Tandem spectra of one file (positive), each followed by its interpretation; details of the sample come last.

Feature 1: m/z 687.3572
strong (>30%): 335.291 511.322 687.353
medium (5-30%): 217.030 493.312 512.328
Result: Ion C32H56NaO14+, likely [M+Na]+ of C32H56O14; structure open. Confidence 0.73.
Fragment ions: 217.030: C6H10NaO7+ | 335.291: C20H40NaO2+ | 511.322: C26H48NaO8+ | 687.353: precursor

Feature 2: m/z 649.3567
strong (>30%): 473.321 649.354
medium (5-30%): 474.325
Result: Tentative composition C33H54NaO11+. Confidence 0.73.
Fragment ions: 473.321: C27H46NaO5+ | 649.354: precursor

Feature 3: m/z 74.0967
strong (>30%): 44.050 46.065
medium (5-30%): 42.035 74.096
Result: Ion formula C4H12N+; adduct and structure open. May be an in-source fragment. Confidence 0.98.
Fragment ions: 44.050: C2H6N+ (C2H6 lost) | 46.065: C2H8N+ (C2H4 lost) | 74.096: precursor

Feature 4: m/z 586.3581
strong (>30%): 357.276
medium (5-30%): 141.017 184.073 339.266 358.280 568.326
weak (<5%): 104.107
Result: Tentatively chenodeoxycholoyl-24-O-(beta-glucuronate), CC(CCC(=O)OC1OC(C(=O)O)C(O)C(O)C1O)C1CCC2C3C(O)CC4CC(O)CCC4(C)C3CCC12C or a related isomer (C30H48O10, [M+NH4]+). Confidence 0.51.
Fragment ions: 141.017: C6H5O4+ | 184.073: C9H12O4+• | 357.276: C24H37O2+
Structure candidates for C30H48O10 [M+NH4]+, most likely first: chenodeoxycholoyl-24-O-(beta-glucuronate), CC(CCC(=O)OC1OC(C(=O)O)C(O)C(O)C1O)C1CCC2C3C(O)CC4CC(O)CCC4(C)C3CCC12C 0.23 | hyodeoxycholate 6-O-(beta-glucuronate), CC(CCC(=O)O)C1CCC2C3CC(OC4OC(C(=O)O)C(O)C(O)C4O)C4CC(O)CCC4(C)C3CCC12C 0.09 | CC(CCC(=O)O)C1CCC2C3C(O)CC4CC(OC5OC(C(=O)O)C(O)C(O)C5O)CCC4(C)C3CCC12C 0.07 | deoxycholic acid 3-glucuronide, CC(CCC(=O)O)C1CCC2C3CCC4CC(OC5OC(C(=O)O)C(O)C(O)C5O)CCC4(C)C3CC(O)C12C 0.05 | deoxycholoyl-24-O-(beta-glucuronate), CC(CCC(=O)OC1OC(C(=O)O)C(O)C(O)C1O)C1CCC2C3CCC4CC(O)CCC4(C)C3CC(O)C12C 0.04 | none of these 0.52

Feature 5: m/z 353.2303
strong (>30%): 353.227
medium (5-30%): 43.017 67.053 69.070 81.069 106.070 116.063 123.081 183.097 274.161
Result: By mass alone: 123.081 C8H11O+, 69.070 C5H9+, 43.017 C2H3O+.

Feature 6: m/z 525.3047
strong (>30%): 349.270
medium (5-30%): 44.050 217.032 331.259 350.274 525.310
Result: Losses from the precursor: C6H8O6 to 349.270. By mass alone: 44.050 C2H6N+.

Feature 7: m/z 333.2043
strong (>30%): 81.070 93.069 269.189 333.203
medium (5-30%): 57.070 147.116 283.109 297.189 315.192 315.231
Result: Tentative composition C20H29O4+.

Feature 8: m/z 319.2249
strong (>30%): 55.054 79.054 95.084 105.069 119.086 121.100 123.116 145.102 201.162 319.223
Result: By mass alone: 145.102 C11H13+, 123.116 C9H15+, 119.086 C9H11+, 79.054 C6H7+, 55.054 C4H7+. Formula candidates: C18H32NaO3+ (96% of fragment height).

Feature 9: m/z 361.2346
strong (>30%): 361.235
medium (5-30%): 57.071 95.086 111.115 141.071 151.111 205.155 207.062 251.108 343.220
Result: Tentative composition C20H34NaO4+. Confidence 0.80.
Fragment ions: 57.071: C4H9+ | 95.086: C7H11+ | 151.111: C10H15O+ | 205.155: C12H22NaO+ | 207.062: C9H12NaO4+ | 361.235: precursor

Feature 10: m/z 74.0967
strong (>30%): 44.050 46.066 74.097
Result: Ion formula C4H12N+; adduct and structure open. May be an in-source fragment. Confidence 0.97.
Fragment ions: 44.050: C2H6N+ (C2H6 lost) | 46.066: C2H8N+ (C2H4 lost) | 74.097: precursor

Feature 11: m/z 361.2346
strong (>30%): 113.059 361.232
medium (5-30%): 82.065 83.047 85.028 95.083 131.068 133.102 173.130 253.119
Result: By mass alone: 133.102 C10H13+, 85.028 C4H5O2+, 82.065 C5H8N+.

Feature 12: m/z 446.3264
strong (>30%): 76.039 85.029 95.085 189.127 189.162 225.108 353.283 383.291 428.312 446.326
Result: Tentative composition C27H44NO4+.

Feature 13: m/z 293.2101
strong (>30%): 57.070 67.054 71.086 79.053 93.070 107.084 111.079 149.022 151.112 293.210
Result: Tentative composition C18H29O3+. Confidence 0.80.
Fragment ions: 57.070: C4H9+ | 67.054: C5H7+ | 71.086: C5H11+ | 79.053: C6H7+ | 93.070: C7H9+ | 107.084: C8H11+ | 111.079: C7H11O+ | 151.112: C10H15O+ | 293.210: precursor

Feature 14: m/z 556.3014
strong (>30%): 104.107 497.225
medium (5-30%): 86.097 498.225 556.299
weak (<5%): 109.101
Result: Ion C26H48NNaO8P+, likely [M+Na]+ of C26H48NO8P; structure open. Confidence 0.80.
Fragment ions: 86.097: C5H12N+ | 104.107: C5H14NO+ | 109.101: C8H13+ | 497.225: C23H39NaO8P+ (C3H9N lost) | 498.225: C22H38NNaO8P+ (C4H10 lost) | 556.299: precursor
Structure candidates for C26H48NO8P [M+Na]+, most likely first: CCCCCc1oc(CCCCCCC(=O)OCC(O)COP(=O)([O-])OCC[N+](C)(C)C)c(C)c1C (in silico) 0.12 | CCCCCc1oc(CCCCCCC(=O)OC(CO)COP(=O)([O-])OCC[N+](C)(C)C)c(C)c1C (in silico) 0.05 | none of these 0.83

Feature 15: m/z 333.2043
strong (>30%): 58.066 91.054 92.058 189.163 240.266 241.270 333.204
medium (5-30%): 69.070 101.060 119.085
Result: Tentative composition C18H30NaO4+. The call may need more than this one scan. Confidence 0.58.
Fragment ions: 69.070: C5H9+ | 91.054: C7H7+ | 101.060: C5H9O2+ | 119.085: C9H11+ | 189.163: C14H21+ | 333.204: precursor

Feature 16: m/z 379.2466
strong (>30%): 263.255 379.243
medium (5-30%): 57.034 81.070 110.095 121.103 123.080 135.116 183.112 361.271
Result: By mass alone: 135.116 C10H15+, 81.070 C6H9+, 57.034 C3H5O+.

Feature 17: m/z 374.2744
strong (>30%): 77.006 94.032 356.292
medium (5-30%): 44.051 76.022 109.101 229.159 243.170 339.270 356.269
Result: By mass alone: 109.101 C8H13+.

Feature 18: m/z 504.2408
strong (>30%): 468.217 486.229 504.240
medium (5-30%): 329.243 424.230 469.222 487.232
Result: Losses from the precursor: H2O to 486.229, 2 H2O to 468.217.

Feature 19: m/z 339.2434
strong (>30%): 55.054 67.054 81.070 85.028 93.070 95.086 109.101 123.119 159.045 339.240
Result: By mass alone: 109.101 C8H13+, 95.086 C7H11+, 93.070 C7H9+, 85.028 C4H5O2+, 81.070 C6H9+, 67.054 C5H7+, 55.054 C4H7+.

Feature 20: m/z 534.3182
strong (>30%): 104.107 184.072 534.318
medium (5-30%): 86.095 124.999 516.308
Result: Probably PC 18:2, C26H48NO8P, as [M+H]+. Confidence 0.87.
Fragment ions: 86.095: C5H12N+ | 104.107: C5H14NO+ | 124.999: C2H6O4P+ | 184.072: C5H15NO4P+ | 516.308: C26H47NO7P+ (H2O lost) | 534.318: precursor

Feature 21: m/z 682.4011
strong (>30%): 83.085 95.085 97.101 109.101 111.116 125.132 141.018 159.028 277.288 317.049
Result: Ion C32H60NO14+, likely [M+NH4]+ of C32H56O14; structure open. Confidence 0.79.
Fragment ions: 83.085: C6H11+ | 95.085: C7H11+ | 97.101: C7H13+ | 109.101: C8H13+ | 111.116: C8H15+ | 125.132: C9H17+ | 141.018: C6H5O4+ | 159.028: C6H7O5+ | 277.288: C20H37+ | 317.049: C12H13O10+

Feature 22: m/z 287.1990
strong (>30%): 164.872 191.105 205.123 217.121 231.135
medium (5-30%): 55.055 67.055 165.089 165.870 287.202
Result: Losses from the precursor: C4H8 to 231.135. By mass alone: 67.055 C5H7+, 55.055 C4H7+.

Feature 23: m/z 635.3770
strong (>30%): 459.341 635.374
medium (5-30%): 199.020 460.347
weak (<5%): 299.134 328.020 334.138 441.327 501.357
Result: Ion C33H56NaO10+, likely [M+Na]+ of C33H56O10; structure open. Confidence 0.88.
Fragment ions: 199.020: C6H8NaO6+ | 299.134: C11H23O9+ | 459.341: C27H48NaO4+ | 635.374: precursor
Structure candidates for C33H56O10 [M+Na]+, most likely first: cholestane-3,7,12,25-tetrol-3-glucuronide, CC(CCCC(C)(C)O)C1CCC2C3C(O)CC4CC(OC5OC(C(=O)O)C(O)C(O)C5O)CCC4(C)C3CC(O)C12C 0.17 | CC(C)CC(CC(C)C1CCC2C3C(O)CC4CC(O)CCC4(C)C3CC(O)C12C)OC1OC(C(=O)O)C(O)C(O)C1O 0.03 | none of these 0.80

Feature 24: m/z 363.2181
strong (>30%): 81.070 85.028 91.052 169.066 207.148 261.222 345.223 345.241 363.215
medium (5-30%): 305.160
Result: Tentative composition C21H31O5+. The call may need more than this one scan. Much of the strong signal is not assigned to this ion.

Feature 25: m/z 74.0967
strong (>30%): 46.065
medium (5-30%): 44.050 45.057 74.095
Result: Ion formula C4H12N+; adduct and structure open. May be an in-source fragment. Confidence 0.98.
Fragment ions: 44.050: C2H6N+ (C2H6 lost) | 46.065: C2H8N+ (C2H4 lost) | 74.095: precursor

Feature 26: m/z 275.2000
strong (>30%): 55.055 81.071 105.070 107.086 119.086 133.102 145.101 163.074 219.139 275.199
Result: Ion C18H27O2+, likely [M+H]+ of C18H26O2; structure open. Confidence 0.82.
Fragment ions: 55.055: C4H7+ | 81.071: C6H9+ | 105.070: C8H9+ | 107.086: C8H11+ | 119.086: C9H11+ | 133.102: C10H13+ | 145.101: C11H13+ | 163.074: C10H11O2+ | 275.199: precursor

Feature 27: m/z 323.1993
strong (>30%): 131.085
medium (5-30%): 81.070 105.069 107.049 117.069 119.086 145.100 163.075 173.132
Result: Ion C22H27O2+, likely [M+H]+ of C22H26O2; structure open. Confidence 0.70.
Fragment ions: 81.070: C6H9+ | 105.069: C8H9+ | 107.049: C7H7O+ | 117.069: C9H9+ | 119.086: C9H11+ | 131.085: C10H11+ | 145.100: C11H13+ | 163.075: C10H11O2+ | 173.132: C13H17+

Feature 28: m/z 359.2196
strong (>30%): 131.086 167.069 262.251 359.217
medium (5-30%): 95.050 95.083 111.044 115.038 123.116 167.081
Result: Tentative composition C20H32NaO4+. The call may need more than this one scan. Confidence 0.51.
Fragment ions: 95.050: C6H7O+ | 111.044: C6H7O2+ | 115.038: C5H7O3+ | 123.116: C9H15+ | 131.086: C10H11+ | 359.217: precursor

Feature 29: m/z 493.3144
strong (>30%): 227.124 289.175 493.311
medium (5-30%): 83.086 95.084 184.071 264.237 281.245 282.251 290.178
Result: By mass alone: 83.086 C6H11+.

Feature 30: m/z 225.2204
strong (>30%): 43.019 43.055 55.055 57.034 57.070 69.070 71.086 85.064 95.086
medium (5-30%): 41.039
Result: Tentative composition C15H29O+. Confidence 0.80.
Fragment ions: 41.039: C3H5+ | 43.019: C2H3O+ | 43.055: C3H7+ | 55.055: C4H7+ | 57.034: C3H5O+ | 57.070: C4H9+ | 69.070: C5H9+ | 71.086: C5H11+ | 85.064: C5H9O+ | 95.086: C7H11+

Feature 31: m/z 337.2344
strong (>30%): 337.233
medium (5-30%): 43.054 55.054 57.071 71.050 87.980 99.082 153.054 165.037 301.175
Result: By mass alone: 71.050 C4H7O+, 57.071 C4H9+, 55.054 C4H7+, 43.054 C3H7+.

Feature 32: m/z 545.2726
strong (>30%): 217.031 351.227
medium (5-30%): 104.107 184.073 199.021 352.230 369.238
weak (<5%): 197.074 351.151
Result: Ion C28H42NaO9+, likely [M+Na]+ of C28H42O9; structure open. Confidence 0.90.
Fragment ions: 184.073: C9H12O4+• | 199.021: C6H8NaO6+ | 217.031: C6H10NaO7+ | 351.227: C22H32NaO2+ | 369.238: C22H34NaO3+

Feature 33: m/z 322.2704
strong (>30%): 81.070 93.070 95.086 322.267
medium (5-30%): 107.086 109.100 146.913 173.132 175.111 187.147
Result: By mass alone: 107.086 C8H11+, 95.086 C7H11+, 93.070 C7H9+, 81.070 C6H9+.

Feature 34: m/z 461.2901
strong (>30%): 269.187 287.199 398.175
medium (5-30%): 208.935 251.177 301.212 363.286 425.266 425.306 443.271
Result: Tentative composition C27H41O6+.

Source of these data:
Organism: Homo sapiens
Mass spectrometer: 6545 Q-TOF LC/MS
Data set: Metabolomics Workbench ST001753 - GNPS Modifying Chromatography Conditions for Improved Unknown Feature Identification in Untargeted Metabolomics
Keywords: GNPS
